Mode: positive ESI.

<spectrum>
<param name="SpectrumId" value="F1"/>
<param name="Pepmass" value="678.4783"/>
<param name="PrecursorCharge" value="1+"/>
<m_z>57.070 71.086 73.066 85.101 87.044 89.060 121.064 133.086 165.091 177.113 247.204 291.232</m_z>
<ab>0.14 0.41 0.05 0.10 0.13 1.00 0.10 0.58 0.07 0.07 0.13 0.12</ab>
<assignment>"C4H9+" "C5H11+" "C4H9O+" "C6H13+" "C4H7O2+" "C4H9O2+" "C8H9O+" "C6H13O3+" "C10H13O2+" "C8H17O4+" "" "C19H31O2+"</assignment>
</spectrum>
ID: [M+NH4]+ of C35H64O11; a weak lead is CC(C)CCCCCCc1ccc(OCCOCCOCCOCCOCCOCCOCCOCCOCCOCCO)cc1 or something close to it. Class: Phenol ethers. RT = 402 s.
Structure candidates for C35H64O11 [M+NH4]+, most likely first: CCCCCCCCCc1ccc(OCCOCCOCCOCCOCCOCCOCCOCCOCCOCCO)cc1, p=29%; CCCCCCC(C)(C)c1ccc(OCCOCCOCCOCCOCCOCCOCCOCCOCCOCCO)cc1, p=14%; CC(C)C(C)CC(C)(C)c1ccc(OCCOCCOCCOCCOCCOCCOCCOCCOCCOCCO)cc1, p=6%; CC(C)CCCCCCc1ccc(OCCOCCOCCOCCOCCOCCOCCOCCOCCOCCO)cc1, p=3%; none of these, p=48%

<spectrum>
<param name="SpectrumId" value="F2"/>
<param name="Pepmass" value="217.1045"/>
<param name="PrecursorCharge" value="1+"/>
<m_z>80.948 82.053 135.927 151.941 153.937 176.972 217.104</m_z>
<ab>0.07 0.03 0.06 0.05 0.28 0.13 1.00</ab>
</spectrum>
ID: Likely inorganic or metal-containing ion. RT = 402 s

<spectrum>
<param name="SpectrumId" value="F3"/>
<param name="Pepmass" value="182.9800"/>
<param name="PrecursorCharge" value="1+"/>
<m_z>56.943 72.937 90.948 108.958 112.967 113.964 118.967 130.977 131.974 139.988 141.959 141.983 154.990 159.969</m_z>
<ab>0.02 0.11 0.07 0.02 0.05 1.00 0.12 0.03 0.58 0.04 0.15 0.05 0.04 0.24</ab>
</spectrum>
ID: Likely inorganic or metal-containing ion. RT = 403 s

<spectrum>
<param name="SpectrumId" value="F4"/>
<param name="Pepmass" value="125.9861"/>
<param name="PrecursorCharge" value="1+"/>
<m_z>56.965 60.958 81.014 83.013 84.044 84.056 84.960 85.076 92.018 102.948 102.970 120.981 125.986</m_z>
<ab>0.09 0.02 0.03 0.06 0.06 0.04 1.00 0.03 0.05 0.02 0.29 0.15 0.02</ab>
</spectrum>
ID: Likely calcium adduct ion: CaC3H4NO2+. RT = 410 s

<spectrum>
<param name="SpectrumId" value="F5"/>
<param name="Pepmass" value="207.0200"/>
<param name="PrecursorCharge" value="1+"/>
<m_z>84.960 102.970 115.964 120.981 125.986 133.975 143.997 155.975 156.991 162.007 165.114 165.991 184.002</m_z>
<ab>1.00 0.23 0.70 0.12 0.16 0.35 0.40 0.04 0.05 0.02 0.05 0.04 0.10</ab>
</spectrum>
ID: Likely inorganic or metal-containing ion. RT = 410 s

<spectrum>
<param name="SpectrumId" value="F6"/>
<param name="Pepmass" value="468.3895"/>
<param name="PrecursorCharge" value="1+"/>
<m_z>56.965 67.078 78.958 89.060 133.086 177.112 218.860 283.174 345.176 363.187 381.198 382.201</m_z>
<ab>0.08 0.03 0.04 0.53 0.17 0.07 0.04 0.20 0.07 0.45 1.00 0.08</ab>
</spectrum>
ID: Ion formula C24H54NO7+; adduct and structure open. A better scan would help confirm this. Some main peaks are unassigned, so the spectrum may be mixed. RT = 411 s

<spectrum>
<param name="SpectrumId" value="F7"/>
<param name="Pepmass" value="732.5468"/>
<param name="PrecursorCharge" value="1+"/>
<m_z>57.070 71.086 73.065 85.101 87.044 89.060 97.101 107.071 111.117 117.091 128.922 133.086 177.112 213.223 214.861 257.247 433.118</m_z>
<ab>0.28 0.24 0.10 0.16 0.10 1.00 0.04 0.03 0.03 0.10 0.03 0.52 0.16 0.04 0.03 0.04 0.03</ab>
<assignment>"C4H9+" "C5H11+" "C4H9O+" "C6H13+" "C4H7O2+" "C4H9O2+" "" "" "" "C6H13O2+" "" "C6H13O3+" "C8H17O4+" "" "" "C16H33O2+" ""</assignment>
</spectrum>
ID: [M+NH4]+ of C36H74O13; a weak lead is CCCCCCCCCCCCOCCOCCOCCOCCOCCOCCOCCOCCOCCOCCOCCOCCO or something close to it. Class: Organooxygen compounds. RT = 412 s.
Structure candidates for C36H74O13 [M+NH4]+, most likely first: CCCCCCCCCCCCOCCOCCOCCOCCOCCOCCOCCOCCOCCOCCOCCOCCO, p=56%; none of these, p=44%

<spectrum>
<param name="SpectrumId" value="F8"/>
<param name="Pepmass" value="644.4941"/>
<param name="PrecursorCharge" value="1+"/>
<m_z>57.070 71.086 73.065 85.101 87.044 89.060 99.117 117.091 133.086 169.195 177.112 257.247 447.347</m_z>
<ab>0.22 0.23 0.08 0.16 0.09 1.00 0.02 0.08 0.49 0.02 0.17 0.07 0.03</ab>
<assignment>"C4H9+" "C5H11+" "C4H9O+" "C6H13+" "C4H7O2+" "C4H9O2+" "" "C6H13O2+" "C6H13O3+" "" "C8H17O4+" "C16H33O2+" ""</assignment>
</spectrum>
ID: [M+NH4]+ of C32H66O11; a weak lead is CCCCCCCCCCCCOCCOCCOCCOCCOCCOCCOCCOCCOCCOCCO or something close to it. Class: Organooxygen compounds. RT = 414 s.
Structure candidates for C32H66O11 [M+NH4]+, most likely first: CCCCCCCCCCCCOCCOCCOCCOCCOCCOCCOCCOCCOCCOCCO, p=54%; none of these, p=46%

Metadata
Sample origin: Homo sapiens
Acquired on: Q Exactive
Preparation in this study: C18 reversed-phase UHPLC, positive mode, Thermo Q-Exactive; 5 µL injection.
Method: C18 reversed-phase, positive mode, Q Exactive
Time: 19:00
Dataset: SEED - - part 1 Jan 2018
Tags: SEED, Human
